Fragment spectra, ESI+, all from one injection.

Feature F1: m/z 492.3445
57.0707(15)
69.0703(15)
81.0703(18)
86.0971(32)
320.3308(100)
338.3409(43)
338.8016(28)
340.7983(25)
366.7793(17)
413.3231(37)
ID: Ion formula C25H51NO6P+; adduct and structure open. Retention 3665 s.

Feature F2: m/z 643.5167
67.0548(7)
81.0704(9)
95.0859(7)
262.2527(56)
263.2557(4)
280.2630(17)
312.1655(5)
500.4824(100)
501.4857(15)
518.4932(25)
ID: [M+H]+ of C36H71N2O5P; a weak lead is CCCCCCCCCC=CCCC=CC(O)C(COP(=O)(O)CCN)NC(=O)CCCCCCCCCCCCCCC or something close to it. Retention 3628 s.
Assigned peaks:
518.4932: C34H64NO2+
500.4824: C34H62NO+
95.0859: C7H11+
81.0704: C6H9+
67.0548: C5H7+
Ranked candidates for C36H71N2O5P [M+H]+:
CCCCCCCCCC=CCCC=CC(O)C(COP(=O)(O)CCN)NC(=O)CCCCCCCCCCCCCCC, p=28%
none of these, p=72%

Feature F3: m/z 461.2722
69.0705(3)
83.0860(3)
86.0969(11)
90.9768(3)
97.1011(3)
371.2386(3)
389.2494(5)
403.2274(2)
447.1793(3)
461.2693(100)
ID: Small ions: 97.1011 C7H13+, 86.0969 C5H12N+, 83.0860 C6H11+, 69.0705 C5H9+. Formula: undetermined. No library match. Retention 3667 s.

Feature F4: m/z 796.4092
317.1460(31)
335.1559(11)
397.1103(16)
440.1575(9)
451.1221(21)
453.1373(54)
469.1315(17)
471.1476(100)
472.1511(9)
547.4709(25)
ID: Formula: undetermined. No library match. Retention 3665 s.

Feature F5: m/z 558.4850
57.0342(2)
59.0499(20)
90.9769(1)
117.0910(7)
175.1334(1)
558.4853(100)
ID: A weak lead: Cer 34:2;O2, C34H65NO3, [M+Na]+. This ion alone may not settle the call. Retention 3677 s.
Assigned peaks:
558.4853: precursor
175.1334: C9H19O3+
117.0910: C6H13O2+
59.0499: C3H7O+
57.0342: C3H5O+

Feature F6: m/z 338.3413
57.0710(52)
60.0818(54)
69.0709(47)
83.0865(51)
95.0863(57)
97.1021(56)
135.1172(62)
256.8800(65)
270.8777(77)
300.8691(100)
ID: Ion formula C22H44NO+; adduct and structure open. Retention 3631 s.
Assigned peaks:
135.1172: C10H15+
97.1021: C7H13+
95.0863: C7H11+
83.0865: C6H11+
69.0709: C5H9+
60.0818: C3H10N+
57.0710: C4H9+

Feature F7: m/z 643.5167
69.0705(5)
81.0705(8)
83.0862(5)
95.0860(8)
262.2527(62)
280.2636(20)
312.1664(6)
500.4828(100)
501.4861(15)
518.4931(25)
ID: [M+H]+ of C36H71N2O5P; a weak lead is CCCCCCCCCC=CCCC=CC(O)C(COP(=O)(O)CCN)NC(=O)CCCCCCCCCCCCCCC or something close to it. Retention 3673 s.
Assigned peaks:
518.4931: C34H64NO2+
500.4828: C34H62NO+
280.2636: C18H34NO+
262.2527: C18H32N+
95.0860: C7H11+
83.0862: C6H11+
81.0705: C6H9+
69.0705: C5H9+
Ranked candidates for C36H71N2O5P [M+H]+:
CCCCCCCCCC=CCCC=CC(O)C(COP(=O)(O)CCN)NC(=O)CCCCCCCCCCCCCCC, p=28%
none of these, p=72%

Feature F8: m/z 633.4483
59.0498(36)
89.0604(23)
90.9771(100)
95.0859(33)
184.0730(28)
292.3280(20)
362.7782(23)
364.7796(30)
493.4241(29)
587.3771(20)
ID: Ion formula C39H62NaO5+; adduct and structure open. A better scan would help confirm this. Retention 3663 s.

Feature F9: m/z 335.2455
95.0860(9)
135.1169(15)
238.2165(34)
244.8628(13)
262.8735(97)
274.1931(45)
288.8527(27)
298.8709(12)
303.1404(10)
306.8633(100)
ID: Small ions: 135.1169 C10H15+, 95.0860 C7H11+. Formula: undetermined. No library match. Retention 3659 s.

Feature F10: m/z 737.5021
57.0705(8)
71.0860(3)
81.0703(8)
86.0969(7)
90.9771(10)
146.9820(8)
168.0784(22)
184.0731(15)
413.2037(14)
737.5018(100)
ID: Small ions: 86.0969 C5H12N+, 81.0703 C6H9+, 71.0860 C5H11+, 57.0705 C4H9+. Formula: undetermined. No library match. Retention 3654 s.

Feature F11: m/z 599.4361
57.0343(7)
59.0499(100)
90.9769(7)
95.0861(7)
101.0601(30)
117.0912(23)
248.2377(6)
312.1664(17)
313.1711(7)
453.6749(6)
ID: [M+H]+ of C30H62O11; a weak lead is CC(O)COC(C)COC(C)COC(C)COC(C)COCC(C)OCC(C)OCC(C)OCC(C)OCC(C)O or something close to it. Likely class: Organooxygen compounds. Retention 3660 s.
Assigned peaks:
117.0912: C6H13O2+
101.0601: C5H9O2+
95.0861: C7H11+
59.0499: C3H7O+
57.0343: C3H5O+
Ranked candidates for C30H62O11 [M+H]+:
PPG (10), CC(O)COC(C)COC(C)COC(C)COC(C)COC(C)COC(C)COC(C)COC(C)COC(C)CO, p=30%
CC(O)COC(C)COC(C)COC(C)COC(C)COCC(C)OCC(C)OCC(C)OCC(C)OCC(C)O, p=13%
none of these, p=57%

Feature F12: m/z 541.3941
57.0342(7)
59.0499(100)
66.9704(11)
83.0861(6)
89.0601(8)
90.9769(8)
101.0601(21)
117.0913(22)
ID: Likely PPG (9), CC(O)COC(C)COC(C)COC(C)COC(C)COC(C)COC(C)COC(C)COC(C)CO (C27H56O10, [M+H]+). Retention 3654 s.
Assigned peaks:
117.0913: C6H13O2+
101.0601: C5H9O2+
89.0601: C4H9O2+ (piece *COC(C)CO)
83.0861: C6H11+
59.0499: C3H7O+
57.0342: C3H5O+
Ranked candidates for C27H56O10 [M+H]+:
PPG (9), CC(O)COC(C)COC(C)COC(C)COC(C)COC(C)COC(C)COC(C)COC(C)CO, p=70%
none of these, p=30%

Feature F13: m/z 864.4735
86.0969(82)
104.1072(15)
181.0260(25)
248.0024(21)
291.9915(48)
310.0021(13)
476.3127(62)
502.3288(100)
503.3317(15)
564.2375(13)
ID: Small ions: 104.1072 C5H14NO+, 86.0969 C5H12N+. Formula: undetermined. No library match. Retention 3674 s.

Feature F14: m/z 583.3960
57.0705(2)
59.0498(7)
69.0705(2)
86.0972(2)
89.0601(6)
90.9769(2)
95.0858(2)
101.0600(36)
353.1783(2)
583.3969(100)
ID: Small ions: 101.0600 C5H9O2+, 95.0858 C7H11+, 89.0601 C4H9O2+, 86.0972 C5H12N+, 69.0705 C5H9+, 59.0498 C3H7O+. Formula candidates: C31H55N2O8+ (62% of fragment height). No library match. Retention 3682 s.

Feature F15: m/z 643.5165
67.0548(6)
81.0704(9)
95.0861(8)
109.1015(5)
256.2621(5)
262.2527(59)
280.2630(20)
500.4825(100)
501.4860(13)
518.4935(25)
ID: [M+H]+ of C36H71N2O5P; a weak lead is CCCCCCCCCC=CCCC=CC(O)C(COP(=O)(O)CCN)NC(=O)CCCCCCCCCCCCCCC or something close to it. Retention 3651 s.
Assigned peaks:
518.4935: C34H64NO2+
500.4825: C34H62NO+
262.2527: C18H32N+
109.1015: C8H13+
95.0861: C7H11+
81.0704: C6H9+
67.0548: C5H7+
Ranked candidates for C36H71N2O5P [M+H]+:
CCCCCCCCCC=CCCC=CC(O)C(COP(=O)(O)CCN)NC(=O)CCCCCCCCCCCCCCC, p=28%
none of these, p=72%

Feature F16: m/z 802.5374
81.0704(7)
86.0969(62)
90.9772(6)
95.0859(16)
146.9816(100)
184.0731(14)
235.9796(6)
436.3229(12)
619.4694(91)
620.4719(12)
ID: Ion formula probably C44H78NNaO8P+. Retention 3650 s.
Assigned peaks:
436.3229: C29H42NO2+
146.9816: C2H5NaO4P+
95.0859: C7H11+
86.0969: C5H12N+
81.0704: C6H9+

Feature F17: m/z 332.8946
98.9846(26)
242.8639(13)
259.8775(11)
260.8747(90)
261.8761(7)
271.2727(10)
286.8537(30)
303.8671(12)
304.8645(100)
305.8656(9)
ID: Reads as inorganic or metal-containing ion. Retention 3670 s.

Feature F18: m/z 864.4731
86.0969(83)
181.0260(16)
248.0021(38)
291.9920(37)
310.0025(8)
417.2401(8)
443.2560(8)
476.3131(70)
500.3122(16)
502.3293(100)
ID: Small ions: 86.0969 C5H12N+. Formula: undetermined. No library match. Retention 3647 s.

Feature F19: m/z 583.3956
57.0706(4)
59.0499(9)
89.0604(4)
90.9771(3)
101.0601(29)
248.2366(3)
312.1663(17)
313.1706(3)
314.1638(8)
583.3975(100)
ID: Small ions: 101.0601 C5H9O2+, 89.0604 C4H9O2+. Formula: undetermined. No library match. Retention 3637 s.

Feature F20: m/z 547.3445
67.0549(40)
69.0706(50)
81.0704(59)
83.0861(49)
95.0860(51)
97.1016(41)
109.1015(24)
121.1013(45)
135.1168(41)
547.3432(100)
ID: Small ions: 135.1168 C10H15+, 121.1013 C9H13+, 109.1015 C8H13+, 97.1016 C7H13+, 95.0860 C7H11+, 83.0861 C6H11+, 81.0704 C6H9+, 69.0706 C5H9+, 67.0549 C5H7+. Formula candidates: C32H51O5S+ (89% of fragment height); C26H52NaO10+ (89% of fragment height). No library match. Retention 3646 s.

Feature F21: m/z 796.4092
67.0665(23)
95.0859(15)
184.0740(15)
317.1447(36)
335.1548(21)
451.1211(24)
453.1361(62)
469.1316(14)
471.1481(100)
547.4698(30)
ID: Small ions: 95.0859 C7H11+. Formula: undetermined. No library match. Retention 3625 s.

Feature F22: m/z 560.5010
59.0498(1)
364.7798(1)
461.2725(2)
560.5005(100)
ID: Ion formula C34H67NNaO3+; adduct and structure open. This ion alone may not settle the call. Retention 3625 s.

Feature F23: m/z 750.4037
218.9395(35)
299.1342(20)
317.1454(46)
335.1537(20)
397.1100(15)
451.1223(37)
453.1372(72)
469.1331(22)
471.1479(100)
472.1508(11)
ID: Formula candidates: C37H61NNaO13+ (87% of fragment height). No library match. Retention 3691 s.

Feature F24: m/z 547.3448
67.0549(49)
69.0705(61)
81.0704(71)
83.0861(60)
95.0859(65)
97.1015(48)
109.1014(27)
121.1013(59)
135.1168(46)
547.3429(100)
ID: Small ions: 135.1168 C10H15+, 121.1013 C9H13+, 109.1014 C8H13+, 97.1015 C7H13+, 95.0859 C7H11+, 83.0861 C6H11+, 81.0704 C6H9+, 69.0705 C5H9+, 67.0549 C5H7+. Formula candidates: C32H51O5S+ (89% of fragment height); C26H52NaO10+ (89% of fragment height). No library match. Retention 3676 s.

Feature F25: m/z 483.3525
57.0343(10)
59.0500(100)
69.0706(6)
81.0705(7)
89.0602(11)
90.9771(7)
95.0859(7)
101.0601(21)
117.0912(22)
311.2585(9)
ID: Likely PPG (8), CC(O)COC(C)COC(C)COC(C)COC(C)COC(C)COC(C)COC(C)CO or a close isomer (C24H50O9, [M+H]+). Retention 3652 s.
Assigned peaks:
117.0912: C6H13O2+
101.0601: C5H9O2+
95.0859: C7H11+
89.0602: C4H9O2+
81.0705: C6H9+
69.0706: C5H9+
59.0500: C3H7O+
57.0343: C3H5O+
Ranked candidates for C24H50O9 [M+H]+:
PPG (8), CC(O)COC(C)COC(C)COC(C)COC(C)COC(C)COC(C)COC(C)CO, p=13%
CC(O)COC(C)COC(C)COC(C)COCC(C)OCC(C)OCC(C)OCC(C)O, p=8%
none of these, p=79%

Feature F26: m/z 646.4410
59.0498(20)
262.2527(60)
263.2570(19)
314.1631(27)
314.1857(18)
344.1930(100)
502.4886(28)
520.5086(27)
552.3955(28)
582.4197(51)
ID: Small ions: 59.0498 C3H7O+. Formula: undetermined. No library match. Retention 3632 s.

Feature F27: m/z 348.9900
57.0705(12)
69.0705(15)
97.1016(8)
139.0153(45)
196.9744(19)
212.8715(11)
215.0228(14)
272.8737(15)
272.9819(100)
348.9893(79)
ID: Likely Tris(1-chloro-2-propyl)phosphate, CC(CCl)OP(=O)(OC(C)CCl)OC(C)CCl or a close isomer (C9H18Cl3O4P, [M+Na]+). Likely class: Organic phosphoric acids and derivatives. Retention 3668 s.
Assigned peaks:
348.9893: precursor
272.9819: C6H13Cl2NaO4P+ (loss of C3H5Cl)
97.1016: C7H13+
69.0705: C5H9+
57.0705: C4H9+
Ranked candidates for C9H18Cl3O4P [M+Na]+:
Tris(1-chloro-2-propyl)phosphate, CC(CCl)OP(=O)(OC(C)CCl)OC(C)CCl, p=29%
Tris(3-chloropropyl) phosphate, O=P(OCCCCl)(OCCCCl)OCCCCl, p=5%
bis(1-chloropropan-2-yl) 2-chloropropyl phosphate, CC(Cl)COP(=O)(OC(C)CCl)OC(C)CCl, p=4%
Tris(2-chloropropyl) phosphate, CC(Cl)COP(=O)(OCC(C)Cl)OCC(C)Cl, p=3%
none of these, p=59%

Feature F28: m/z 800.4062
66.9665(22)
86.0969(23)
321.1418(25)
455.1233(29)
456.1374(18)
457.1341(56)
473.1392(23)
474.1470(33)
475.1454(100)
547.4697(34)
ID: Small ions: 86.0969 C5H12N+. Formula: undetermined. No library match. Retention 3679 s.

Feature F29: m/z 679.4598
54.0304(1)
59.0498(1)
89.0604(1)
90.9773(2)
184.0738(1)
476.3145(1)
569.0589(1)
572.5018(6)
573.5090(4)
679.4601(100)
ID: Small ions: 89.0604 C4H9O2+, 59.0498 C3H7O+. Formula: undetermined. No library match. Retention 3643 s.

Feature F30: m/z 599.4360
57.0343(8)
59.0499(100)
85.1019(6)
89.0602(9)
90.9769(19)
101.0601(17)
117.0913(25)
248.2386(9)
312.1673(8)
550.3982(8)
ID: [M+H]+ of C30H62O11; a weak lead is CC(O)COC(C)COC(C)COC(C)COC(C)COCC(C)OCC(C)OCC(C)OCC(C)OCC(C)O or something close to it. Retention 3682 s.
Assigned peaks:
117.0913: C6H13O2+
101.0601: C5H9O2+
89.0602: C4H9O2+
85.1019: C6H13+
59.0499: C3H7O+
57.0343: C3H5O+
Ranked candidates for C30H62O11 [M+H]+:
PPG (10), CC(O)COC(C)COC(C)COC(C)COC(C)COC(C)COC(C)COC(C)COC(C)COC(C)CO, p=30%
CC(O)COC(C)COC(C)COC(C)COC(C)COCC(C)OCC(C)OCC(C)OCC(C)OCC(C)O, p=13%
none of these, p=57%

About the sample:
Species: Bathymodiolus puteoserpentis
Mass spectrometer: Q Exactive
Study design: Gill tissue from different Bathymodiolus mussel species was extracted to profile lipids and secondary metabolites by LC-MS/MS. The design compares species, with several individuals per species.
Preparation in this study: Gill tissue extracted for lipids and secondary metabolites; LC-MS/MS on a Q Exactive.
Material: gill tissue
Dataset: Bathymodiolus comp
